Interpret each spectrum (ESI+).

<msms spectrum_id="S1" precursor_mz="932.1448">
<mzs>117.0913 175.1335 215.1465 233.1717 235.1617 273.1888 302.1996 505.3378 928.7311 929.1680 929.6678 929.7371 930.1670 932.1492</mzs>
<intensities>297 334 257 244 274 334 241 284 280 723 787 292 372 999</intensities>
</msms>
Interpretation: Fragments with one fitting formula: 117.0913 C6H13O2+. No formula scored well. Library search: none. Eluted at 11.1 min.

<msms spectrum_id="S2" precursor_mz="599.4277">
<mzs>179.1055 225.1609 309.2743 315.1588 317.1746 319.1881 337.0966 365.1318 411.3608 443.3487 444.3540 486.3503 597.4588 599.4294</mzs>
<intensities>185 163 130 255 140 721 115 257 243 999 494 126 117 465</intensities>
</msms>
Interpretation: Best ion formula, uncertain: C37H59O6+. A better scan would help confirm this. (p = 0.73). Eluted at 11.1 min.
Possible structures for C37H58O6 [M+H]+ (probability): Hericenone G, CCCCCCCCCCCCCCCCCC(=O)OCc1cc(OC)c2c(c1C=O)OC(C)(CC(=O)C=C(C)C)CC2 (0.24); Hericenone D, CCCCCCCCCCCCCCCCCC(=O)OCc1cc(OC)c(CC=C(C)CC(=O)C=C(C)C)c(O)c1C=O (0.20); none of these (0.56)
Peak assignments: 179.1055: C11H15O2+; 315.1588: C19H23O4+; 317.1746: C19H25O4+; 319.1881: C19H27O4+; 411.3608: C29H47O+ (loss of C8H12O5); 443.3487: C29H47O3+ (loss of C8H12O3); 486.3503: C34H46O2+•; 599.4294: C37H59O6+ (precursor)

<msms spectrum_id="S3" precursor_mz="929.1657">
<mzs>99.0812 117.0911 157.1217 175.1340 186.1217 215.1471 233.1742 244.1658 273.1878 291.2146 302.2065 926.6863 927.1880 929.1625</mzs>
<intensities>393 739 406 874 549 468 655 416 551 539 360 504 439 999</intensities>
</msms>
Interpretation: Fragments with one fitting formula: 117.0911 C6H13O2+. No formula scored well. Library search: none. Eluted at 11.1 min.

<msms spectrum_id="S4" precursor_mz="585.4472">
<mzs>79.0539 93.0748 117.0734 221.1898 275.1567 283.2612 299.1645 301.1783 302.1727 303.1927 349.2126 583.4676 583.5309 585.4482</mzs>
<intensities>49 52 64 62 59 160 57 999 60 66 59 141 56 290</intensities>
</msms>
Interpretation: Best ion formula, uncertain: C37H61O5+. A better scan would help confirm this. (p = 0.81). Eluted at 11.1 min.
Peak assignments: 79.0539: C6H7+; 221.1898: C15H25O+; 283.2612: C18H35O2+; 299.1645: C19H23O3+; 301.1783: C19H25O3+; 585.4482: C37H61O5+ (precursor)

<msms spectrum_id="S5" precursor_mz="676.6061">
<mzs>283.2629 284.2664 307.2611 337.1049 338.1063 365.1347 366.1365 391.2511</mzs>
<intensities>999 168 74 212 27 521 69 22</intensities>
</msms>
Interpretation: [M+NH4]+ of C39H78O7; probably CCCCCCCCCCCCCCCC(=O)OCCOCCOCCOCCOCCOCCCCCCCCCCCCC or a near isomer. (p = 0.73). Eluted at 11.1 min.
Possible structures for C39H78O7 [M+NH4]+ (probability): CCCCCCCCCCCCCCCC(=O)OCCOCCOCCOCCOCCOCCCCCCCCCCCCC (0.73); none of these (0.27)
Peak assignments: 283.2629: C18H35O2+; 307.2611: C20H35O2+

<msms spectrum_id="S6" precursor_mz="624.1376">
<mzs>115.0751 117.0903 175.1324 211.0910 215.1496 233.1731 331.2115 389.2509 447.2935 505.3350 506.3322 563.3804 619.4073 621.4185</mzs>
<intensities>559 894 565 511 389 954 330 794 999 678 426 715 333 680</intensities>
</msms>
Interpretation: Fragments with one fitting formula: 115.0751 C6H11O2+. No formula scored well. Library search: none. Eluted at 11.1 min.

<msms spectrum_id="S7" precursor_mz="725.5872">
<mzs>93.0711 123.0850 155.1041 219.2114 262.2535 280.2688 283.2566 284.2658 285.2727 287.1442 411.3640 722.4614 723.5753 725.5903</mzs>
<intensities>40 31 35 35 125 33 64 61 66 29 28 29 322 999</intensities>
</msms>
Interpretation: Best ion formula, uncertain: C41H82NaO8+. Another ion of the same compound would help confirm this. Eluted at 11.2 min.

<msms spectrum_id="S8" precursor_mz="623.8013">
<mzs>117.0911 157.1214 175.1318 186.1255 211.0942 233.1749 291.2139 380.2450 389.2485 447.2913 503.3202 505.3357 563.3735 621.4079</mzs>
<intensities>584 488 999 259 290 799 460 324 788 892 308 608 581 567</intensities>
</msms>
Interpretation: Fragments with one fitting formula: 117.0911 C6H13O2+. No formula scored well. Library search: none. Eluted at 11.2 min.

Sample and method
Organism or sample type: Homo sapiens
MS platform: maXis
Study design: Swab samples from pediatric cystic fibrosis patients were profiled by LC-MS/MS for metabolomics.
Clinical group: pediatric cystic fibrosis
Method: maXis LC-MS/MS
Title: Pediatric CF samples
Tags: Cystic fibrosis, pediatric
